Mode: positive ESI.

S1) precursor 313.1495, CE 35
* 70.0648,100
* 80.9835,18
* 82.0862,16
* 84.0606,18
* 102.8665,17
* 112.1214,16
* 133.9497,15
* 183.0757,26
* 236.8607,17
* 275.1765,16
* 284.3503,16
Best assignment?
Best ion formula, uncertain: C13H21N4O5+. This scan alone may not settle the call. The spectrum may be mixed. Retention 8.0 min.

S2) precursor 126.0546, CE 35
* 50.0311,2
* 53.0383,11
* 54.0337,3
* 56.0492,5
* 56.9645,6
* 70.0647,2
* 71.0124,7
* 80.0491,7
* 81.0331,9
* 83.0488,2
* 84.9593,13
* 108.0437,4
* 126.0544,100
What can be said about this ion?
Losses from the precursor: H2O to 108.0437, HNCO to 83.0488, CH3NO to 81.0331, CH2O2 to 80.0491. Peaks explained: 81.0331 C5H5O+, 53.0383 C4H5+. C6H8NO2+; most likely C6H7NO2 as [M+H]+. No structure assigned. (p = 0.76). Retention 8.0 min.
Possible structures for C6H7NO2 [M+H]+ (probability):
2-methyl-4H-1,4-oxazepin-5-one, CC1=CNC(=O)C=CO1 0.05
5-hydroxy-2-methyl-3H-pyridin-4-one, CC1=NC=C(O)C(=O)C1 0.04
5-hydroxy-6-methyl-3H-pyridin-4-one, CC1=C(O)C(=O)CC=N1 0.03
not listed 0.88

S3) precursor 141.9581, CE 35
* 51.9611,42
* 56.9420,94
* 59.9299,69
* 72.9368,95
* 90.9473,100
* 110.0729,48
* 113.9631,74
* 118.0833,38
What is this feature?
Reads as inorganic or metal-containing ion. (p = 0.80) The spectrum may be mixed. Retention 8.0 min.

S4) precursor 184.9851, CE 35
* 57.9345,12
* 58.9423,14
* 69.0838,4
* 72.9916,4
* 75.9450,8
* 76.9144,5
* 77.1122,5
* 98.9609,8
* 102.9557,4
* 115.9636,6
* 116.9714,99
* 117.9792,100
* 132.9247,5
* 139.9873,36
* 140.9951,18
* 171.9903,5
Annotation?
Reads as inorganic or metal-containing ion. (p = 0.80). Retention 8.0 min.

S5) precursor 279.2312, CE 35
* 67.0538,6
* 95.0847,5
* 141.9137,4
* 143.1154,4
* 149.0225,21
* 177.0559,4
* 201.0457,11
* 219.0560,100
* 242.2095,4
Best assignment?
Composition C18H31O2+; not identified further. May be an in-source fragment. The spectrum may be mixed. Retention 8.0 min.

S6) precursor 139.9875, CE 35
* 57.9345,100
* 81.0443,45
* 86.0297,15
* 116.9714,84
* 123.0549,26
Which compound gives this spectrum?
Reads as inorganic or metal-containing ion. This scan alone may not settle the call. (p = 0.78). Retention 8.0 min.

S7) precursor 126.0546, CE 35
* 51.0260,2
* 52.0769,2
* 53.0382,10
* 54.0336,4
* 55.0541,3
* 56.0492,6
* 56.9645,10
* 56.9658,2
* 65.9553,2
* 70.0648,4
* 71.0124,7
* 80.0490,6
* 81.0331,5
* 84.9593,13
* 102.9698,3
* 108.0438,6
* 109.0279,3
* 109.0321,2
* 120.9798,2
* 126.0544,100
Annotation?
Losses from the precursor: NH3 to 109.0279, H2O to 108.0438, CH3NO to 81.0331, CH2O2 to 80.0490. Peaks explained: 108.0438 C6H6NO+, 80.0490 C5H6N+, 71.0124 C3H3O2+, 53.0382 C4H5+. C6H8NO2+; most likely C6H7NO2 as [M+H]+. No structure assigned. (p = 0.79). Retention 8.0 min.
Possible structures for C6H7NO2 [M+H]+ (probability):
7-methyl-4H-1,4-oxazepin-5-one, CC1=CC(=O)NC=CO1 0.09
2-methyl-4H-1,4-oxazepin-5-one, CC1=CNC(=O)C=CO1 0.06
Cc1occc(=O)c1N (in silico) 0.04
2-methyl-1,4-oxazepin-6-ol, CC1=CN=CC(O)=CO1 0.03
Cc1c(N)occc1=O (in silico) 0.03
not listed 0.75

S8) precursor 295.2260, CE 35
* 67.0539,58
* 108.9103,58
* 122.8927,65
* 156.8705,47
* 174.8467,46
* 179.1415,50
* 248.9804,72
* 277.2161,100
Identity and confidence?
Losses from the precursor: H2O to 277.2161. Main product ions: 179.1415 C12H19O+, 67.0539 C5H7+. Composition C18H31O3+; not identified further. Much of the strong signal is not assigned to this ion. Retention 8.0 min.

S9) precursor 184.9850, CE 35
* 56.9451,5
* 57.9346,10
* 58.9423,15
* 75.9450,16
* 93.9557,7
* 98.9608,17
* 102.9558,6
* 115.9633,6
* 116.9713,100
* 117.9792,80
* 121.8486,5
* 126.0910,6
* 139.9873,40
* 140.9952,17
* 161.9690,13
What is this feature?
Reads as inorganic or metal-containing ion. (p = 0.80). Retention 8.1 min.

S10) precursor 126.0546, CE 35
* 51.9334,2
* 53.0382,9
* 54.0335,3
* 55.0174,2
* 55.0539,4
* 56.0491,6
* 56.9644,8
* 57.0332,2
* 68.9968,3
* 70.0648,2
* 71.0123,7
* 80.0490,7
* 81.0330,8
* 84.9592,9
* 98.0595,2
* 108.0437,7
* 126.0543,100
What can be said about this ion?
Losses from the precursor: H2O to 108.0437, CO to 98.0595, CH3NO to 81.0330, CH2O2 to 80.0490. Main product ions: 81.0330 C5H5O+, 53.0382 C4H5+. C6H8NO2+; most likely C6H7NO2 as [M+H]+. No structure assigned. (p = 0.76). Retention 8.1 min.
Possible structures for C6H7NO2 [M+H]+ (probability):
2-methyl-4H-1,4-oxazepin-5-one, CC1=CNC(=O)C=CO1 0.05
5-hydroxy-2-methyl-3H-pyridin-4-one, CC1=NC=C(O)C(=O)C1 0.04
5-hydroxy-6-methyl-3H-pyridin-4-one, CC1=C(O)C(=O)CC=N1 0.03
not listed 0.88

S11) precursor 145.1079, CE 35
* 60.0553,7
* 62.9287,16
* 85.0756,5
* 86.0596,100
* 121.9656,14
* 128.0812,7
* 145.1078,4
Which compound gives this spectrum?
Fragments: 128.0812 C5H10N3O+, 86.0596 C4H8NO+. [M+H]+ of C5H12N4O; best candidate, uncertain: 4-guanidinobutanamide, NC(=O)CCCN=C(N)N. (p = 0.68) The spectrum may be mixed. Retention 8.1 min.
Possible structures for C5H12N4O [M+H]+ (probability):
4-guanidinobutanamide, NC(=O)CCCN=C(N)N 0.68
4-(hydrazinylmethylideneamino)butanamide, NN=CNCCCC(N)=O 0.06
2-(4-nitrosobutyl)guanidine, NC(N)=NCCCCN=O 0.03
not listed 0.23

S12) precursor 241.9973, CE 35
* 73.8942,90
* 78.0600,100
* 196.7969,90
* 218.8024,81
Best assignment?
Reads as inorganic or metal-containing ion. (p = 0.65). Retention 8.1 min.

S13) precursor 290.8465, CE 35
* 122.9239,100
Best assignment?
Reads as inorganic or metal-containing ion. (p = 0.65). Retention 8.1 min.

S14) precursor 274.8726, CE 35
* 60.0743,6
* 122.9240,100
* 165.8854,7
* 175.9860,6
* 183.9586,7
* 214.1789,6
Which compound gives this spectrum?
Reads as inorganic or metal-containing ion. (p = 0.65). Retention 8.1 min.

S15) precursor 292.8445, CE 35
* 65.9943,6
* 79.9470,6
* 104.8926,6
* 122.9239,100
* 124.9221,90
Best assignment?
Reads as inorganic or metal-containing ion. (p = 0.65). Retention 8.1 min.

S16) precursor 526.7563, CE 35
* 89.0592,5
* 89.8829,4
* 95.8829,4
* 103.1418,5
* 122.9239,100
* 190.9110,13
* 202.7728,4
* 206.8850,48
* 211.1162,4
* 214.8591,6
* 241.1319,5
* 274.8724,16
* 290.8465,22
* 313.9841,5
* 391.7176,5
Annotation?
Reads as inorganic or metal-containing ion. (p = 0.80). Retention 8.1 min.

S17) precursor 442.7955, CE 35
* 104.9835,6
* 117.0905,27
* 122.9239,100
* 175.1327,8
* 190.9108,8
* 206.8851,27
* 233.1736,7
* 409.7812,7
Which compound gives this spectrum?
Reads as inorganic or metal-containing ion. This scan alone may not settle the call. (p = 0.78) The spectrum may be mixed. Retention 8.1 min.

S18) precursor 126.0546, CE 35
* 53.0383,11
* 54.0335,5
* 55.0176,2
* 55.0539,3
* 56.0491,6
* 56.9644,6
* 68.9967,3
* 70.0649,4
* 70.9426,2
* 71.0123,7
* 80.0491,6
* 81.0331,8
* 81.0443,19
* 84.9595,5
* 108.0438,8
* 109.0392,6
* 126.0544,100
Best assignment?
Losses from the precursor: H2O to 108.0438, CH3NO to 81.0331, CH2O2 to 80.0491. Fragment formulas: 108.0438 C6H6NO+, 81.0331 C5H5O+, 71.0123 C3H3O2+, 53.0383 C4H5+. C6H8NO2+; most likely C6H7NO2 as [M+H]+. No structure assigned. (p = 0.93). Retention 8.1 min.
Possible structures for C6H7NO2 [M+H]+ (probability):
2-methyl-4H-1,4-oxazepin-5-one, CC1=CNC(=O)C=CO1 0.08
Cc1c[nH]c(=O)cc1O 0.07
2H-oxazocin-6-ol, Oc1ccc[nH]occ1 0.04
4-hydroxy-2-methyl-3H-pyridin-6-one, CC1=NC(=O)C=C(O)C1 0.04
not listed 0.77

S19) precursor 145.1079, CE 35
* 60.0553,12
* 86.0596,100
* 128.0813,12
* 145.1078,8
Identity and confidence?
Losses from the precursor: NH3 to 128.0813. Likely 4-guanidinobutanamide, NC(=O)CCCN=C(N)N (C5H12N4O, [M+H]+). (p = 0.82). Retention 8.1 min.
Possible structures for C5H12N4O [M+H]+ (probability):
4-guanidinobutanamide, NC(=O)CCCN=C(N)N 0.82
not listed 0.18

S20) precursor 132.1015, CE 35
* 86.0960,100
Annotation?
Losses from the precursor: CH2O2 to 86.0960. C6H14NO2+; most likely C6H13NO2 as [M+H]+. No structure assigned. Likely class: Carboxylic acids and derivatives. (p = 0.81). Retention 8.1 min.
Possible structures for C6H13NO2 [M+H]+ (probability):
Leucine, CC(C)CC(N)C(=O)O 0.36
Norleucine, CCCCC(N)C(=O)O 0.13
not listed 0.51

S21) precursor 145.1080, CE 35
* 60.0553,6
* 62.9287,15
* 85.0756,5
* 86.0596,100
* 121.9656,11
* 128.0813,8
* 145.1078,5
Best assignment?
Main product ions: 128.0813 C5H10N3O+, 86.0596 C4H8NO+, 85.0756 C4H9N2+. Likely 4-guanidinobutanamide, NC(=O)CCCN=C(N)N (C5H12N4O, [M+H]+). (p = 0.80). Retention 8.2 min.
Possible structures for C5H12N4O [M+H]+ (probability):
4-guanidinobutanamide, NC(=O)CCCN=C(N)N 0.80
not listed 0.20

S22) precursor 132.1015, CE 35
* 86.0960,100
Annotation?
Losses from the precursor: CH2O2 to 86.0960. Tentatively Leucine, CC(C)CC(N)C(=O)O or a related isomer (C6H13NO2, [M+H]+). (p = 0.55). Retention 8.2 min.
Possible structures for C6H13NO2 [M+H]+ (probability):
Leucine, CC(C)CC(N)C(=O)O 0.55
Isoleucine, CCC(C)C(N)C(=O)O 0.09
not listed 0.36

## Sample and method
Sample origin: Homo sapiens
MS platform: Obitrap ID-X Tribrid
Clinical group: deceased body donor
Decomposition stage: Skeletonised
Method: HILIC, positive ESI, metabolomics
Material: tibial bone
Time: 872 days post-mortem
Project: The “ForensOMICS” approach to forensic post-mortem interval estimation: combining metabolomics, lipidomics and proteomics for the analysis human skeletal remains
